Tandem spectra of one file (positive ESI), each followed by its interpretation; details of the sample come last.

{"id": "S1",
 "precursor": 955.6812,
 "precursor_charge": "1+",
 "peaks": {"55.054": [7, "C4H7+"], "57.070": [8, "C4H9+"], "67.054": [15, "C5H7+"], "69.070": [6, "C5H9+"], "70.065": 8, "71.085": [6, "C5H11+"], "79.054": [8, "C6H7+"], "81.069": [18, "C6H9+"], "83.085": [4, "C6H11+"], "84.080": 6, "85.100": [6, "C6H13+"], "86.096": 5, "91.053": [9, "C7H7+"], "93.069": [9, "C7H9+"], "95.085": [14, "C7H11+"], "105.069": [4, "C8H9+"], "109.101": [7, "C8H13+"], "110.071": 8, "121.100": [7, "C9H13+"], "164.007": 6, "206.019": 6, "290.039": [15, "C14H10O7+•"], "291.043": 7, "317.207": [5, "C18H30NaO3+"], "319.185": [5, "C17H28NaO4+"], "326.060": 6, "327.064": 5, "335.218": [91, "C18H32NaO4+"], "335.260": 7, "349.197": [100, "C20H29O5+"], "375.249": [4, "C23H35O4+"], "389.228": 8, "629.472": 40, "643.452": 41, "699.442": [33, "C39H64NaO9+"], "955.682": [60, "C55H96NaO11+ (precursor)"]}}
-> Best ion formula, uncertain: C55H96NaO11+. Eluted at 888 s.

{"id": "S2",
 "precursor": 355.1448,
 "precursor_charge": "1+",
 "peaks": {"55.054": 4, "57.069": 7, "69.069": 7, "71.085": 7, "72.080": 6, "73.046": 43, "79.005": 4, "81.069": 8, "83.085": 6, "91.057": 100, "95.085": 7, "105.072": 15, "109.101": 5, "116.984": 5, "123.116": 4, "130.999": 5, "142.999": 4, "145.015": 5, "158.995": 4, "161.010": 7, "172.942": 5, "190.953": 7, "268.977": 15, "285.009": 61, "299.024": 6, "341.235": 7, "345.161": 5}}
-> Reads as siloxane background ion. Estimated probability 0.95. Eluted at 890 s.

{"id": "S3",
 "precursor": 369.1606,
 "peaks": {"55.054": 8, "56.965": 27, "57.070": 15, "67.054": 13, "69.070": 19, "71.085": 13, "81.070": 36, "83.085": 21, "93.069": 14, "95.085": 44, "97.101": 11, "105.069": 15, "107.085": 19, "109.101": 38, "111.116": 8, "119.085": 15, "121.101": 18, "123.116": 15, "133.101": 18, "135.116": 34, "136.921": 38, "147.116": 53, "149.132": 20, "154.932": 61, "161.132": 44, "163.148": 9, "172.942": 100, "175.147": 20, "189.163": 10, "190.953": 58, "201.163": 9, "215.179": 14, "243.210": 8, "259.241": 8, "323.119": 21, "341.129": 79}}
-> Losses from the precursor: C2H4 to 341.129, C2H6O to 323.119. Small ions: 163.148 C12H19+, 161.132 C12H17+, 149.132 C11H17+, 147.116 C11H15+, 135.116 C10H15+, 133.101 C10H13+, 123.116 C9H15+, 121.101 C9H13+, 119.085 C9H11+, 111.116 C8H15+, 109.101 C8H13+, 107.085 C8H11+, 105.069 C8H9+, 97.101 C7H13+, 95.085 C7H11+, 93.069 C7H9+, 83.085 C6H11+, 81.070 C6H9+, 71.085 C5H11+, 69.070 C5H9+, 67.054 C5H7+, 57.070 C4H9+, 55.054 C4H7+. Eluted at 890 s.

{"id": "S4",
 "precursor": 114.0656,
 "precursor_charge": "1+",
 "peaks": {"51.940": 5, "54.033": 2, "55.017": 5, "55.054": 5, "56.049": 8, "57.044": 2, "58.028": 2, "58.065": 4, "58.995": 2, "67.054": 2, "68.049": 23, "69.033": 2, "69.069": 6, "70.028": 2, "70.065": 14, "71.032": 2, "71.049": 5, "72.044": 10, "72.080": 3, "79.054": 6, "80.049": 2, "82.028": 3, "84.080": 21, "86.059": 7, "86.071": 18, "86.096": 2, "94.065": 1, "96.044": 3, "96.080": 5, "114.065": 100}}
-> C4H8N3O+; most likely C4H7N3O as [M+H]+. No structure assigned. Eluted at 890 s.

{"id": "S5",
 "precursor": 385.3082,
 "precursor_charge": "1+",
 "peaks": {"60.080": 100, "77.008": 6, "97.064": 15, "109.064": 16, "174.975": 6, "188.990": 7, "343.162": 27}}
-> Small ions: 109.064 C7H9O+, 97.064 C6H9O+, 60.080 C3H10N+. Eluted at 890 s.

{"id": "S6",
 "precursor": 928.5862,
 "peaks": {"55.054": [4, "C4H7+"], "57.069": [7, "C4H9+"], "67.054": [10, "C5H7+"], "69.069": [4, "C5H9+"], "71.085": [4, "C5H11+"], "79.053": [4, "C6H7+"], "81.069": [14, "C6H9+"], "83.085": [4, "C6H11+"], "95.085": [11, "C7H11+"], "97.100": [4, "C7H13+"], "109.100": [6, "C8H13+"], "120.965": 43, "138.052": [4, "C5H9NNaO2+"], "164.007": [24, "C2H8NNaO4P+"], "192.062": [8, "C8H11NNaO3+"], "206.018": [54, "C4H10NNaO5P+"], "210.073": [9, "C8H13NNaO4+"], "228.083": [18, "C8H15NNaO5+"], "242.018": [9, "C7H10NNaO5P+"], "290.039": [100, "C8H14NNaO7P+"], "308.049": [17, "C8H16NNaO8P+"], "326.060": [71, "C8H18NNaO9P+"], "335.218": [12, "C18H32NaO4+"], "336.221": 6, "603.531": [10, "C39H71O4+"], "625.517": [12, "C41H69O4+"]}}
-> [M+Na]+ of C47H88NO13P; a weak lead is CCCCCCCCC=CCCCCCCCC(=O)OCC(COP(=O)(O)OCCNCC1(O)OCC(O)C(O)C1O)OC(=O)CCCCCCCC=CCCCCCCCC or something close to it. Class: Glycerophospholipids. Estimated probability 0.52. Eluted at 892 s.
Structure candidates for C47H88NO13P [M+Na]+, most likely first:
CCCCCCCCC=CCCCCCCCC(=O)OCC(COP(=O)(O)OCCNCC1(O)OCC(O)C(O)C1O)OC(=O)CCCCCCCC=CCCCCCCCC (21%)
other (79%)

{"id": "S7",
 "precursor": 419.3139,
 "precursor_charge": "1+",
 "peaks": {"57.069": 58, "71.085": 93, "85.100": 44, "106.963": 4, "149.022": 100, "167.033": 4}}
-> Tentative formulas, best first: C26H43O4+ (score 0.88, explains 62%). If right, neutral C26H42O4, [M+H]+. Assuming C26H43O4+: main product ions: 167.033 C8H7O4+, 149.022 C8H5O3+, 85.100 C6H13+, 71.085 C5H11+, 57.069 C4H9+. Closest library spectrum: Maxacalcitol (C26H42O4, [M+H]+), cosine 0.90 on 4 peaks; too weak to name it. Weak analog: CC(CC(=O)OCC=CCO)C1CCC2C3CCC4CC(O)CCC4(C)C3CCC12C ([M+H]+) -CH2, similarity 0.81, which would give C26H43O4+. Eluted at 893 s.

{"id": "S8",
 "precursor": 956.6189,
 "peaks": {"55.054": [15, "C4H7+"], "57.069": [23, "C4H9+"], "67.054": [22, "C5H7+"], "69.069": [15, "C5H9+"], "70.065": 7, "71.085": [17, "C5H11+"], "79.054": [15, "C6H7+"], "81.069": [25, "C6H9+"], "83.085": [11, "C6H11+"], "85.101": [9, "C6H13+"], "86.096": 7, "91.053": [21, "C7H7+"], "93.069": [13, "C7H9+"], "95.085": [30, "C7H11+"], "97.100": [8, "C7H13+"], "105.069": [10, "C8H9+"], "107.085": [9, "C8H11+"], "109.101": [14, "C8H13+"], "110.070": 10, "117.069": [9, "C9H9+"], "119.085": [8, "C9H11+"], "121.101": [7, "C9H13+"], "131.084": [12, "C10H11+"], "188.091": [13, "C8H14NO4+"], "220.036": [14, "C7H11NO5P+"], "335.218": 33, "336.221": 14, "349.198": [100, "C20H29O5+"], "350.201": 41, "629.471": 9, "630.472": [17, "C39H67O4P+•"], "643.454": [17, "C39H63O7+"], "644.455": 30, "653.548": [38, "C43H73O4+"], "699.445": [11, "C37H66NO9P+•"], "700.446": 25}}
-> Best ion formula, uncertain: C51H91NO13P+. Estimated probability 0.53. Eluted at 893 s.

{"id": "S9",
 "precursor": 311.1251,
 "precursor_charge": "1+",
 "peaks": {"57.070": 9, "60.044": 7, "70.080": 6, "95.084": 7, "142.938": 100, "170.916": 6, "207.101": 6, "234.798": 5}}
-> Best ion formula, uncertain: C17H20NaO4+. Possibly formed in the source. Some main peaks are unassigned, so the spectrum may be mixed. Eluted at 893 s.

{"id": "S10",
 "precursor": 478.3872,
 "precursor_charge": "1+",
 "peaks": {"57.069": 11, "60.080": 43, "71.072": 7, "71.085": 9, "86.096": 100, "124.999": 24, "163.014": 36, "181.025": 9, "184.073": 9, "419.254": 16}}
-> Small ions: 86.096 C5H12N+, 71.085 C5H11+, 60.080 C3H10N+, 57.069 C4H9+. Eluted at 893 s.

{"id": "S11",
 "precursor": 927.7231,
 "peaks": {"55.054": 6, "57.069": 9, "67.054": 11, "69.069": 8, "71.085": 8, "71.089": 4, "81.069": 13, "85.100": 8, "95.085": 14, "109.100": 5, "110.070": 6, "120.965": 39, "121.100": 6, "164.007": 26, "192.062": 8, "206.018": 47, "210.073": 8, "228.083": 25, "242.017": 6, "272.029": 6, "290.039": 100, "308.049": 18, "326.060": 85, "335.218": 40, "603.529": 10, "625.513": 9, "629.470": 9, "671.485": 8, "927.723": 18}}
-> Best ion formula, uncertain: C55H100NaO9+. A better scan would help confirm this. Eluted at 893 s.

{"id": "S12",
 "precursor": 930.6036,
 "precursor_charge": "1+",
 "peaks": {"55.054": [10, "C4H7+"], "57.069": [37, "C4H9+"], "67.054": [28, "C5H7+"], "69.069": [15, "C5H9+"], "71.085": [31, "C5H11+"], "79.054": [19, "C6H7+"], "81.069": [33, "C6H9+"], "83.085": [14, "C6H11+"], "85.101": [20, "C6H13+"], "91.054": [31, "C7H7+"], "93.069": [15, "C7H9+"], "95.085": [37, "C7H11+"], "97.100": [13, "C7H13+"], "105.069": [20, "C8H9+"], "107.085": [8, "C8H11+"], "109.100": [19, "C8H13+"], "111.116": [5, "C8H15+"], "117.069": [7, "C9H9+"], "119.085": [22, "C9H11+"], "121.100": [9, "C9H13+"], "122.059": [11, "C7H8NO+"], "123.116": [9, "C9H15+"], "131.085": [8, "C10H11+"], "133.100": [17, "C10H13+"], "145.100": [5, "C11H13+"], "147.116": [8, "C11H15+"], "152.070": [10, "C8H10NO2+"], "188.091": [33, "C8H14NO4+"], "203.178": [15, "C15H23+"], "220.036": [33, "C7H11NO5P+"], "267.267": [5, "C18H35O+"], "268.057": [7, "C8H15NO7P+"], "290.038": 7, "341.304": [100, "C21H41O3+"], "395.314": 7, "627.531": [77, "C41H71O4+"]}}
-> [M+H]+ of C49H88NO13P; a weak lead is CCCCCC=CCC=CCC=CCC=CCCCC(=O)OC(COC(=O)CCCCCCCCCCCCCCCCC)COP(=O)(O)OCCNCC1(O)OCC(O)C(O)C1O or something close to it. Class: Glycerophospholipids. Estimated probability 0.52. Eluted at 893 s.
Structure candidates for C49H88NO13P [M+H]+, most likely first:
CCCCCC=CCC=CCC=CCC=CCCCC(=O)OC(COC(=O)CCCCCCCCCCCCCCCCC)COP(=O)(O)OCCNCC1(O)OCC(O)C(O)C1O (29%)
other (71%)

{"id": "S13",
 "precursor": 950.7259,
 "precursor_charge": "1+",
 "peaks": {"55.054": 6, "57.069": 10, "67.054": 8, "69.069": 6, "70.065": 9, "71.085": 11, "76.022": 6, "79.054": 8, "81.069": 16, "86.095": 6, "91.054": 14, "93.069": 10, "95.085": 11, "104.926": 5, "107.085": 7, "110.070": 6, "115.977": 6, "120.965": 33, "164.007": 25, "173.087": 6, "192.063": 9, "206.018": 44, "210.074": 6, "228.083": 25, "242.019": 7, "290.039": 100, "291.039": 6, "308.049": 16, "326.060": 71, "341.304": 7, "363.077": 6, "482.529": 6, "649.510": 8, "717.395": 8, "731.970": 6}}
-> Small ions: 110.070 C5H8N3+, 107.085 C8H11+, 95.085 C7H11+, 93.069 C7H9+, 91.054 C7H7+, 86.095 C5H12N+, 81.069 C6H9+, 79.054 C6H7+, 71.085 C5H11+, 70.065 C4H8N+, 69.069 C5H9+, 67.054 C5H7+, 57.069 C4H9+, 55.054 C4H7+. Eluted at 894 s.

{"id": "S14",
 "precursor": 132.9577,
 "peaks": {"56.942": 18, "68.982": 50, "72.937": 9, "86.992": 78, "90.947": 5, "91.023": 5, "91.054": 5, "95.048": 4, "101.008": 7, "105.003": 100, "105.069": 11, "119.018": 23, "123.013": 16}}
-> No annotation. Eluted at 895 s.

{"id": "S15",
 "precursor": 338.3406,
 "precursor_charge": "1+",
 "peaks": {"55.054": [51, "C4H7+"], "57.069": [85, "C4H9+"], "67.054": [21, "C5H7+"], "69.069": [100, "C5H9+"], "71.085": [51, "C5H11+"], "79.054": [8, "C6H7+"], "81.069": [45, "C6H9+"], "83.085": [97, "C6H11+"], "85.100": [26, "C6H13+"], "86.059": [13, "C4H8NO+"], "93.069": [19, "C7H9+"], "95.085": [47, "C7H11+"], "97.064": [20, "C6H9O+"], "97.100": [80, "C7H13+"], "100.075": [27, "C5H10NO+"], "107.085": [20, "C8H11+"], "109.100": [29, "C8H13+"], "111.080": [23, "C7H11O+"], "111.116": [29, "C8H15+"], "114.090": [27, "C6H12NO+"], "121.100": [31, "C9H13+"], "123.116": [15, "C9H15+"], "125.095": [17, "C8H13O+"], "125.132": [10, "C9H17+"], "128.106": [16, "C7H14NO+"], "135.116": [31, "C10H15+"], "137.132": [8, "C10H17+"], "139.111": [13, "C9H15O+ (C13H29N lost)"], "142.122": [9, "C8H16NO+ (C14H28 lost)"], "149.131": [23, "C11H17+ (C11H27NO lost)"], "153.126": [8, "C10H17O+ (C12H27N lost)"], "163.147": [11, "C12H19+ (C10H25NO lost)"], "177.163": [8, "C13H21+ (C9H23NO lost)"], "303.303": [23, "C22H39+ (H2O + NH3 lost)"], "321.314": [19, "C22H41O+ (NH3 lost)"], "338.340": [52, "C22H44NO+ (precursor)"]}}
-> C22H44NO+; most likely C22H43NO as [M+H]+. No structure assigned. Class: Fatty Acyls. Estimated probability 0.93. Eluted at 896 s.

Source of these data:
Acquired on: Orbitrap Fusion Lumos
Study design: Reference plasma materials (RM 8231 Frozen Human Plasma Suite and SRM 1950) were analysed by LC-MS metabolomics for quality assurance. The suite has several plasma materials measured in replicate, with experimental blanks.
This injection: method: C18 HSS T3, positive mode; run type: blank
Project: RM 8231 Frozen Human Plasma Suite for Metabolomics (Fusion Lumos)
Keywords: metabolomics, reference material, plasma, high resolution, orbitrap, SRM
